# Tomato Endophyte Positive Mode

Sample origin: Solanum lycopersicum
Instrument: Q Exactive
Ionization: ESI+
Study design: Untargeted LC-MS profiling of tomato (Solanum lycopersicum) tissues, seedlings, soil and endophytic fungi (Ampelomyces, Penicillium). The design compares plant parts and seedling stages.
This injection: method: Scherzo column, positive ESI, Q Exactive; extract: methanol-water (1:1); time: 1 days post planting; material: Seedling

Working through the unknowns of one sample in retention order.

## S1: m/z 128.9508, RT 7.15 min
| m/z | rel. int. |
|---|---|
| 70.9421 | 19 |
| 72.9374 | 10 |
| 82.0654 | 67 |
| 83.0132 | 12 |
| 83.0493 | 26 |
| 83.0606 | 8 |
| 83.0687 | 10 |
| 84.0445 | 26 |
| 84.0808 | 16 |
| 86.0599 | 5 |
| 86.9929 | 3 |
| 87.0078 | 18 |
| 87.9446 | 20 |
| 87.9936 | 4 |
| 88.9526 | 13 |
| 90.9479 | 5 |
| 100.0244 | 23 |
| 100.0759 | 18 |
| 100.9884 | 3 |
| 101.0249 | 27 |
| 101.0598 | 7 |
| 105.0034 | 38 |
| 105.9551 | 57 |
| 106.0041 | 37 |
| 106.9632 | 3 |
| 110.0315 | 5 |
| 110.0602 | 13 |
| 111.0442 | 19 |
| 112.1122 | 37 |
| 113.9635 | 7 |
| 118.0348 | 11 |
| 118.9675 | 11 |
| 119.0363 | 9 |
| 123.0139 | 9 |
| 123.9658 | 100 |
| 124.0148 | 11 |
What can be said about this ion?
Unknown.

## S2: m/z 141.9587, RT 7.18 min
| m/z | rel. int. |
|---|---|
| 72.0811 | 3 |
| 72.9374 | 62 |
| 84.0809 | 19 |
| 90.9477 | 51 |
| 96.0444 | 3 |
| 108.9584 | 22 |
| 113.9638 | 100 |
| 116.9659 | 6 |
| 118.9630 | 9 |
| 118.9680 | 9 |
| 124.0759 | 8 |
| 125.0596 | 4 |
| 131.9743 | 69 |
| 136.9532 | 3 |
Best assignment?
Reads as inorganic or metal-containing ion. (p = 0.80)

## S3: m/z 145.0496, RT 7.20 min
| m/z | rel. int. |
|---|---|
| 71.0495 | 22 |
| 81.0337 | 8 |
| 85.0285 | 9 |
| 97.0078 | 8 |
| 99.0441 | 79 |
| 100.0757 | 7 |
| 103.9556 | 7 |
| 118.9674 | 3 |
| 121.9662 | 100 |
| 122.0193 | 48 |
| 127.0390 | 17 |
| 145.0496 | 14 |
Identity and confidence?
Ion formula C6H9O4+; adduct and structure open. A better scan would help confirm this. Some main peaks are unassigned, so the spectrum may be mixed.

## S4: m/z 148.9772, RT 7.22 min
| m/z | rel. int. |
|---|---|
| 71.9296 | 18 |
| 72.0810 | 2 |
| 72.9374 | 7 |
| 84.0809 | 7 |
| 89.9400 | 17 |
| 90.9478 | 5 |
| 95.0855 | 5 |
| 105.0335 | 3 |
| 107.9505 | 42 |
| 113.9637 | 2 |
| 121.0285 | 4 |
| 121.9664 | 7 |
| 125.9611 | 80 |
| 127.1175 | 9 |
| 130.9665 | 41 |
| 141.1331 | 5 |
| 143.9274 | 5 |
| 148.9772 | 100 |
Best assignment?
Reads as iron adduct ion (FeC2H7NO3+). (p = 0.97)

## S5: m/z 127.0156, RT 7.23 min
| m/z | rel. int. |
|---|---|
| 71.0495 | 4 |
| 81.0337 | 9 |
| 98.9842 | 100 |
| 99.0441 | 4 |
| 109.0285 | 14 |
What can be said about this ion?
[M+H]+ of C2H7O4P; best candidate, uncertain: Ethyl dihydrogen phosphate, CCOP(=O)(O)O. Class: Organic phosphoric acids and derivatives. (p = 0.57).
Ranked candidates for C2H7O4P [M+H]+: Ethyl dihydrogen phosphate, CCOP(=O)(O)O (0.57); something else (0.43)
Peak assignments: 98.9842 H4O4P+ (C2H4 lost)

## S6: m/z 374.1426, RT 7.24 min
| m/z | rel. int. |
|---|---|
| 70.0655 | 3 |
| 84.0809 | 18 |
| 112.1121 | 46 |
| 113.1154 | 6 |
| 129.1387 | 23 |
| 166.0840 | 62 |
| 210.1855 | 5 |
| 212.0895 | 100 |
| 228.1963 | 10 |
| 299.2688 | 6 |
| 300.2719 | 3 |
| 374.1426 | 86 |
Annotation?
Tentative composition C14H25NNaO9+. (p = 0.60).
Peak assignments: 374.1426 C14H25NNaO9+ (precursor); 212.0895 C8H15NNaO4+ (C6H10O5 lost); 166.0840 C7H13NNaO2+; 112.1121 C7H14N+; 84.0809 C5H10N+

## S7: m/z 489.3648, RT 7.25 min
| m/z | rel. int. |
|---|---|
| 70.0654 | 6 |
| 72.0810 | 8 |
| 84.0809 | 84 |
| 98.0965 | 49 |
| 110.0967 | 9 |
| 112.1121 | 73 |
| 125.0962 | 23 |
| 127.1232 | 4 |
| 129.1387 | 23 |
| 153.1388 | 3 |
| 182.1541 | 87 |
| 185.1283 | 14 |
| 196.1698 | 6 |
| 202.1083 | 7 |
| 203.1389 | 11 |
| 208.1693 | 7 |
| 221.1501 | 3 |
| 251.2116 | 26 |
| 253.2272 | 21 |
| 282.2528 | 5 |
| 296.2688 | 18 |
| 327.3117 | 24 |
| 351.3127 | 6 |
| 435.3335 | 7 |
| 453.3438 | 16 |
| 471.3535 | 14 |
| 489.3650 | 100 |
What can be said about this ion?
Likely formula C24H48N4O6 ([M+H]+, ion C24H49N4O6+). (p = 0.86).
Peak assignments: 489.3650 C24H49N4O6+ (precursor); 471.3535 C24H47N4O5+ (H2O lost); 453.3438 C24H45N4O4+ (2 H2O lost); 435.3335 C24H43N4O3+ (3 H2O lost); 351.3127 C20H39N4O+ (C4H10O5 lost); 327.3117 C18H39N4O+ (C6H10O5 lost); 296.2688 C17H34N3O+ (C7H15NO5 lost); 253.2272 C15H29N2O+; 251.2116 C15H27N2O+; 208.1693 C13H22NO+; 203.1389 C9H19N2O3+; 202.1083 C9H16NO4+; 196.1698 C12H22NO+; 185.1283 C9H17N2O2+; 182.1541 C11H20NO+; 129.1387 C7H17N2+; 127.1232 C7H15N2+; 125.0962 C8H13O+; 112.1121 C7H14N+; 110.0967 C7H12N+; 98.0965 C6H12N+; 84.0809 C5H10N+; 72.0810 C4H10N+; 70.0654 C4H8N+

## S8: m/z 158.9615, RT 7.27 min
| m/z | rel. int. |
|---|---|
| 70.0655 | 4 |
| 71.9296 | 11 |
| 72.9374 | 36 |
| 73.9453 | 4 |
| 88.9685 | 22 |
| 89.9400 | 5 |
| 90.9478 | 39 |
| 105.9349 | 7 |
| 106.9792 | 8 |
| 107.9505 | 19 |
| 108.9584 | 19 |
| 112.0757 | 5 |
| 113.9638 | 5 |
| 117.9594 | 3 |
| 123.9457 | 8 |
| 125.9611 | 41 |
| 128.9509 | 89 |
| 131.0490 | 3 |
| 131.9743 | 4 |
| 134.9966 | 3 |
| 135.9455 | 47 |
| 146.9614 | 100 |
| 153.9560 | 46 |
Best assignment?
Reads as inorganic or metal-containing ion. (p = 0.80)

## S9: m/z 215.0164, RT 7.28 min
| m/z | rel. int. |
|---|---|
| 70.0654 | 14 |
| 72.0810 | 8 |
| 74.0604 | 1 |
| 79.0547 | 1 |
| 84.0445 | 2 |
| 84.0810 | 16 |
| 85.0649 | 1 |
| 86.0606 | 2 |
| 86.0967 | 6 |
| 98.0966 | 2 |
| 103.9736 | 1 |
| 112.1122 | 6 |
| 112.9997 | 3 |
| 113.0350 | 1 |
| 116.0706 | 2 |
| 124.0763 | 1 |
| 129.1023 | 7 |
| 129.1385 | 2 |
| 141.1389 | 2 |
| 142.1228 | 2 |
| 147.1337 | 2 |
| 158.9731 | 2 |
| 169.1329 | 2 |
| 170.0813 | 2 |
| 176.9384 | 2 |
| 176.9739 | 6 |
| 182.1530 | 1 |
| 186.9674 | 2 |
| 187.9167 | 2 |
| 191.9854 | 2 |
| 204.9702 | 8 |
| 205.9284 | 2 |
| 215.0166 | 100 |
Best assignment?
Reads as inorganic or metal-containing ion. A better scan would help confirm this. (p = 0.78)

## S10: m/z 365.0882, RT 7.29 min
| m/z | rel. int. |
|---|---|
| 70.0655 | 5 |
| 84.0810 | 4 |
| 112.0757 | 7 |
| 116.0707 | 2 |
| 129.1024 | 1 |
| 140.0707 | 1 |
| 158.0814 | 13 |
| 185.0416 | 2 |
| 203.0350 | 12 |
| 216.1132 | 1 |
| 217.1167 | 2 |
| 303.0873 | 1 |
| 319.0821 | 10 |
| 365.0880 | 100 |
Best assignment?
Neutral losses: CH2O2 to 319.0821, C6H10O5 to 203.0350. Low-mass fragments fit 158.0814 C7H12NO3+, 140.0707 C7H10NO2+, 129.1024 C6H13N2O+, 116.0707 C5H10NO2+, 112.0757 C6H10NO+, 84.0810 C5H10N+, 70.0655 C4H8N+.

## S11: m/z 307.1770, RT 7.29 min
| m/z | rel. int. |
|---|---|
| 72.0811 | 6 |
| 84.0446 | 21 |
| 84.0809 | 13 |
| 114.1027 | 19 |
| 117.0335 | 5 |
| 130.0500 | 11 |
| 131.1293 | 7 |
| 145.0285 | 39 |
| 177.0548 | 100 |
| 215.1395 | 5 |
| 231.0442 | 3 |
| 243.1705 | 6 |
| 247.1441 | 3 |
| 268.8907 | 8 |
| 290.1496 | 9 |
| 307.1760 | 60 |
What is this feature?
Likely Feruloyl agmatine, COc1cc(C=CC(=O)NCCCCNC(=N)N)ccc1O (C15H22N4O3, [M+H]+). Class: Cinnamic acids and derivatives. (p = 0.76).
Ranked candidates for C15H22N4O3 [M+H]+: Feruloyl agmatine, COc1cc(C=CC(=O)NCCCCNC(=N)N)ccc1O (0.76); something else (0.24)
Peak assignments: 307.1760 C15H23N4O3+ (precursor); 290.1496 C15H20N3O3+ (NH3 lost); 215.1395 C10H19N2O3+ (C5H4N2 lost); 177.0548 C10H9O3+ feruloyl acylium; 145.0285 C9H5O2+ (C6H18N4O lost); 131.1293 C5H15N4+ from *NCCCCNC(=N)N; 130.0500 C5H8NO3+ (C10H15N3 lost); 117.0335 C8H5O+ (C7H18N4O2 lost); 114.1027 C5H12N3+ from *CCCCNC(=N)N; 84.0809 C5H10N+; 84.0446 C4H6NO+; 72.0811 C4H10N+

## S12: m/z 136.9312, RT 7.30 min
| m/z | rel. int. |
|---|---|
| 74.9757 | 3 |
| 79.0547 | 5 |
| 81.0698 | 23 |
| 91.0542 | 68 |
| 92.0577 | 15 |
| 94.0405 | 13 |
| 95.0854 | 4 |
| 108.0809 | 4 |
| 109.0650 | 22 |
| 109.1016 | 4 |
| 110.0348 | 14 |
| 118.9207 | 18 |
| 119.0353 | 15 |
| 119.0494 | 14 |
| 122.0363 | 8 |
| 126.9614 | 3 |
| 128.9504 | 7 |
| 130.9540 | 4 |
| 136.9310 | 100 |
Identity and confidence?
Neutral losses: H2O to 118.9207.

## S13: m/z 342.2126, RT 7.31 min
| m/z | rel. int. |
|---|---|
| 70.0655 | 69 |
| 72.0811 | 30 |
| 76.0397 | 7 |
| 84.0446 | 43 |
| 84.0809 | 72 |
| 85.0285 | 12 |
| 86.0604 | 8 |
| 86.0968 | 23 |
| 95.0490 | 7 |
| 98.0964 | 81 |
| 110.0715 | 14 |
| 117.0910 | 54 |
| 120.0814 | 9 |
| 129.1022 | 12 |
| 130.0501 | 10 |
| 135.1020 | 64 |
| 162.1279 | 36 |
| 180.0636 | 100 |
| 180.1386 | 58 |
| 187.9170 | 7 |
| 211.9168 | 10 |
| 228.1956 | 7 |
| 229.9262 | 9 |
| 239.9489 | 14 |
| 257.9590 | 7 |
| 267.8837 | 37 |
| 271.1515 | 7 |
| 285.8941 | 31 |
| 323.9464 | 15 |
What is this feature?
Low-mass fragments fit 135.1020 C6H15O3+, 130.0501 C5H8NO3+, 129.1022 C6H13N2O+, 120.0814 C8H10N+, 117.0910 C6H13O2+, 110.0715 C5H8N3+, 98.0964 C6H12N+, 86.0968 C5H12N+, 86.0604 C4H8NO+, 85.0285 C4H5O2+, 84.0809 C5H10N+, 84.0446 C4H6NO+, 76.0397 C2H6NO2+, 72.0811 C4H10N+, 70.0655 C4H8N+.

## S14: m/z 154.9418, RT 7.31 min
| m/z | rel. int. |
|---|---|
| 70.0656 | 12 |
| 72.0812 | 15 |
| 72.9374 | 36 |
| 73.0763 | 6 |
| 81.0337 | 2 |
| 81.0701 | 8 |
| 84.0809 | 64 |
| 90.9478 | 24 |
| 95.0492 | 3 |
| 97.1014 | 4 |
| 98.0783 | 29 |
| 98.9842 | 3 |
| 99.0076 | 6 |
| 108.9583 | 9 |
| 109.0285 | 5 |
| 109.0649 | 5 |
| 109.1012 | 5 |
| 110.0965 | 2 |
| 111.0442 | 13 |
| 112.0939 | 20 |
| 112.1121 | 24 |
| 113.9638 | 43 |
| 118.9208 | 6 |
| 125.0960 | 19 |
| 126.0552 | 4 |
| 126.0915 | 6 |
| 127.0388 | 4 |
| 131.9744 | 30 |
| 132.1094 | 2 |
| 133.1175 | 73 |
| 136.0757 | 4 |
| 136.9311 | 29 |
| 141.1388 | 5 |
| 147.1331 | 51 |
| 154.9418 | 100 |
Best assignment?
Neutral losses: H2O to 136.9311.

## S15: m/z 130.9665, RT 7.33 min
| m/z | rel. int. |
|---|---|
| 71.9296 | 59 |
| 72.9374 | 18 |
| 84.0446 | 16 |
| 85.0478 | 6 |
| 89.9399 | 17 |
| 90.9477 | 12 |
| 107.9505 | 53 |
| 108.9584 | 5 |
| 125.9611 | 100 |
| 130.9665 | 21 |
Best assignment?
Reads as inorganic or metal-containing ion. (p = 0.80)

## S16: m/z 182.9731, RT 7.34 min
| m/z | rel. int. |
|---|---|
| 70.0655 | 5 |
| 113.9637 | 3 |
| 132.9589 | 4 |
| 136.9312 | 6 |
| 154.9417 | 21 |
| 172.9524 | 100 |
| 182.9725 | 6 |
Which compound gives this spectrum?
Reads as inorganic or metal-containing ion. (p = 0.80)
